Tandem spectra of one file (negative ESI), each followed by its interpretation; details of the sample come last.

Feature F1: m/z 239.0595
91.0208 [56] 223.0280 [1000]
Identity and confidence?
Candidate ion formulas, none certain: C8H15O6S- (score 0.83, explains 48%); C11H12ClN2O2- (score 0.11, explains 48%). If right, neutral C8H16O6S, [M-H]-. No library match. RT 7.3 min. Collision energy 30.

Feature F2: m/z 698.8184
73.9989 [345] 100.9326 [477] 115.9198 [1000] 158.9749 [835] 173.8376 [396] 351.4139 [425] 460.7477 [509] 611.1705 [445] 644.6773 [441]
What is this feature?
Likely inorganic or metal-containing ion. (p = 0.65). RT 7.3 min. Collision energy 30.

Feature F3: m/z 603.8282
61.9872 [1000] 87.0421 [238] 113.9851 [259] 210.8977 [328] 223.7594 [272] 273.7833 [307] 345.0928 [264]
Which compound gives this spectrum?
Likely inorganic or metal-containing ion. (p = 0.65). RT 7.3 min. Collision energy 30.

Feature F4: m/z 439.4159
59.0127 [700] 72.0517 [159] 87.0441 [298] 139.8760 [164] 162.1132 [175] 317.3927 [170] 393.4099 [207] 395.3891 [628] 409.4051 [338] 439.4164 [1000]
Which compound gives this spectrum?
Ion formula C28H55O3-; adduct and structure open. (p = 0.99). RT 7.3 min. Collision energy 30.
Assigned peaks: 439.4164: C28H55O3- (precursor); 409.4051: C27H53O2- loss of CH2O; 395.3891: C26H51O2- loss of C2H4O; 393.4099: C27H53O- loss of CH2O2; 87.0441: C4H7O2-

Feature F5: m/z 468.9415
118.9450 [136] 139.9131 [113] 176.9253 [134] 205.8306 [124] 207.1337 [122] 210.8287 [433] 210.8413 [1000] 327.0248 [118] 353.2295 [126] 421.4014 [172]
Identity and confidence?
Likely inorganic or metal-containing ion. (p = 0.65). RT 7.3 min. Collision energy 30.

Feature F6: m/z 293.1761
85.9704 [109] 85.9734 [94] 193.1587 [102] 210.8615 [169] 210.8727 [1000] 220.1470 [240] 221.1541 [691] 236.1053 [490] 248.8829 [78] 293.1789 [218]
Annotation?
Ion formula C17H25O4-; adduct and structure open. (p = 0.95). RT 7.3 min. Collision energy 30.
Assigned peaks: 236.1053: C13H16O4-•; 221.1541: C14H21O2- loss of C3H4O2; 220.1470: C14H20O2-•; 193.1587: C13H21O- loss of C4H4O3

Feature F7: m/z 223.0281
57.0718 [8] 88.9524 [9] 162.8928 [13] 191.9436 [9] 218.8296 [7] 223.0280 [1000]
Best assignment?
Likely inorganic or metal-containing ion. (p = 0.65). RT 7.4 min. Collision energy 30.

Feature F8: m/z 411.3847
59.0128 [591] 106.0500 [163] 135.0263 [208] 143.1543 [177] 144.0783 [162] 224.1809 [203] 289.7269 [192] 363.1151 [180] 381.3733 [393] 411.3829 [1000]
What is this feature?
Ion formula probably C26H51O3-. (p = 0.64). RT 7.4 min. Collision energy 30.
Assigned peaks: 411.3829: C26H51O3- (precursor); 381.3733: C25H49O2- loss of CH2O; 59.0128: C2H3O2-

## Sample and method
MS platform: Thermo Q Exactive HF-X Orbitrap
Study design: Lipidomics of plasma lipoprotein fractions separated by size exclusion chromatography from transgenic mice carrying human PNPLA3 I148M or wild-type PNPLA3. The aim is to compare triglyceride abundance across VLDL fractions to assess VLDL secretion differences.
Preparation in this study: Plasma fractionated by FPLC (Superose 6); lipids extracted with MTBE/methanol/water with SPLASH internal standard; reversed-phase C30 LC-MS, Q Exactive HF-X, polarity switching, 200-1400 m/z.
Sample metadata: run type: pooled QC; method: reversed phase C30, polarity switching; sec fraction: QC Pool; sample source: Plasma VLDL Fraction
Title: Lipidomics characterization from plasma VLDL fractions isolated from human PNPLA3 wild type and human PNPLA3(I148M) knock in mice.
Accession: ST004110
